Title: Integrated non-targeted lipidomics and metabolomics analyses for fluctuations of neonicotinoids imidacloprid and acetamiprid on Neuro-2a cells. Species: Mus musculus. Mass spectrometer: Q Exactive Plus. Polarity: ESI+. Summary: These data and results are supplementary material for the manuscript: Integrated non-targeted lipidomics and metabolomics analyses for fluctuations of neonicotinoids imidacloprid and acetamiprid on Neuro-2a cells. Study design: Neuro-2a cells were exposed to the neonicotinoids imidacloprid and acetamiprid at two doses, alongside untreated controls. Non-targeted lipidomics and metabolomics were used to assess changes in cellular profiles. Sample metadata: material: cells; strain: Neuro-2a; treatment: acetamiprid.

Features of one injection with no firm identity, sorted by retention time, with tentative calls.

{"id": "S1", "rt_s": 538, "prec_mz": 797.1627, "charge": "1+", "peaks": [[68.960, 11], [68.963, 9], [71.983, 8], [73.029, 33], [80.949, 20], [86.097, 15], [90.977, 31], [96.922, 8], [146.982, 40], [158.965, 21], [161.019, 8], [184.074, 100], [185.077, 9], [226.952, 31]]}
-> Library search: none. No formula scored well. Small ions: 86.097 C5H12N+, 73.029 C3H5O2+.

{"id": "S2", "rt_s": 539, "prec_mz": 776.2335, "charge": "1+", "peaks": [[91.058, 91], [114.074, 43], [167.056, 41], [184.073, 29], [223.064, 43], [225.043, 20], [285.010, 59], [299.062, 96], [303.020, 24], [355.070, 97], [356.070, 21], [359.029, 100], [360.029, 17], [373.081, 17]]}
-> Reads as siloxane background ion. Estimated probability 0.95.

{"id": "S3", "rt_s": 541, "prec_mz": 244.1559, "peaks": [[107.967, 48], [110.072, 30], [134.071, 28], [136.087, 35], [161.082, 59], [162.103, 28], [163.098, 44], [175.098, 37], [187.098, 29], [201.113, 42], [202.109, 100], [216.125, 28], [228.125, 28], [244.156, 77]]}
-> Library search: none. No formula scored well. Precursor loses C2H4 to 216.125, C3H6 to 202.109. Small ions: 162.103 C9H12N3+, 136.087 C7H10N3+, 134.071 C7H8N3+, 110.072 C5H8N3+. Commonly read as 110.072 (histidine immonium), though other structures fit.
